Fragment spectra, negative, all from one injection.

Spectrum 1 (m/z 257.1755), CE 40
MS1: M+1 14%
{"ions": [[92.9943,5],[99.9243,2],[116.9271,12],[121.1642,2],[140.9945,3],[173.0472,2],[188.9950,3],[190.9918,2],[195.1748,37,"C13H23O- (loss of CH2O3)"],[213.0139,2],[216.9890,9],[228.9887,4],[236.9963,6],[239.1648,39,"C14H23O3- (loss of H2O)"],[257.1757,100,"precursor"]]}
-> [M-H]- of C14H26O4; a weak lead is Tetradecanedioic acid, O=C(O)CCCCCCCCCCCCC(=O)O or something close to it. Class: Fatty Acyls. Retention time: 7.0 min.
Ranked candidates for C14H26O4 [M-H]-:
  Tetradecanedioic acid, O=C(O)CCCCCCCCCCCCC(=O)O 52%
  3,7-dimethyldodecanedioic acid, CC(CCCCC(=O)O)CCCC(C)CC(=O)O 5%
  not listed 43%

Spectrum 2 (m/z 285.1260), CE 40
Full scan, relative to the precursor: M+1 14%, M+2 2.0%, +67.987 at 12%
{"ions": [[78.9581,100,"O3P-"],[285.1257,28,"precursor"]]}
-> C14H22O4P-; most likely C14H23O4P as [M-H]-. No structure assigned. Retention time: 7.1 min.
Ranked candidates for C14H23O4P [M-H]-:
  (4-octylphenyl) dihydrogen phosphate, CCCCCCCCc1ccc(OP(=O)(O)O)cc1 9%
  (2,4-ditert-butylphenyl) dihydrogen phosphate, CC(C)(C)c1ccc(OP(=O)(O)O)c(C(C)(C)C)c1 7%
  not listed 84%

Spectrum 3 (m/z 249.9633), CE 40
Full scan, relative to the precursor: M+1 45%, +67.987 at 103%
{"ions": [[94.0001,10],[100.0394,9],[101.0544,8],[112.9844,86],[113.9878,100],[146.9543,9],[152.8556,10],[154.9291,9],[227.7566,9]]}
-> Reads as inorganic or metal-containing ion. A better scan would help confirm this. Retention time: 7.1 min.

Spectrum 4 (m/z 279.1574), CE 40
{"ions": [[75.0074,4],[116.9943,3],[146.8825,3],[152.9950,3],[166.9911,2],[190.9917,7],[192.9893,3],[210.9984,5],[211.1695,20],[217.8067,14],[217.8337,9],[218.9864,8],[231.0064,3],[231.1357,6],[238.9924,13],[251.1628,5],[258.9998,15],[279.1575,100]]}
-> The ion is C14H24NaO4-. This ion alone may not settle the call. The spectrum may be mixed. Retention time: 7.1 min.

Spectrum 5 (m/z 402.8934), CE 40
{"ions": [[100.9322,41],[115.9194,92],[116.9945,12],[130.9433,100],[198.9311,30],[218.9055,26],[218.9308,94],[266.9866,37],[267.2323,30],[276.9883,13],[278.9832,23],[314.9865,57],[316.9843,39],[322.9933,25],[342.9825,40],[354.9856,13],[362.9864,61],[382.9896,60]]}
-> Reads as inorganic or metal-containing ion. The spectrum may be mixed. Retention time: 7.1 min.

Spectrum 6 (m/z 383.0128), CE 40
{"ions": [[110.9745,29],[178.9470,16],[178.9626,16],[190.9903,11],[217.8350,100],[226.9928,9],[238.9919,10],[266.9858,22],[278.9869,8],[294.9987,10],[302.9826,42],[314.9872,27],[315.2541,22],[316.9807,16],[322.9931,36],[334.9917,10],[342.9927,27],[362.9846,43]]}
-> Reads as inorganic or metal-containing ion. A better scan would help confirm this. The spectrum may be mixed. Retention time: 7.1 min.

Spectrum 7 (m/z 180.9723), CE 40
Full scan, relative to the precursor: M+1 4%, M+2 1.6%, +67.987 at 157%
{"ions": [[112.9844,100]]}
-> Reads as inorganic or metal-containing ion. Retention time: 7.1 min.

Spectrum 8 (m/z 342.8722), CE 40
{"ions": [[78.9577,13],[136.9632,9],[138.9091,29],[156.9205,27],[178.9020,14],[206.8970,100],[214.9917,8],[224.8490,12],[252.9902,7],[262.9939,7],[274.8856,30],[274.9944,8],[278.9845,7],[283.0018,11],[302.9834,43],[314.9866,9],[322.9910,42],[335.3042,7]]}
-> Reads as inorganic or metal-containing ion. The spectrum may be mixed. Retention time: 7.1 min.

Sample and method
Species: Edwardsiella tarda
Mass spectrometer: Agilent 6470A
Strain: ATCC 15947
Time: 5 h
Treatment: exogenous L-arginine
Material: Bacterial cells
Medium: M9 minimal medium
Run details: sample source: Wild-type
Data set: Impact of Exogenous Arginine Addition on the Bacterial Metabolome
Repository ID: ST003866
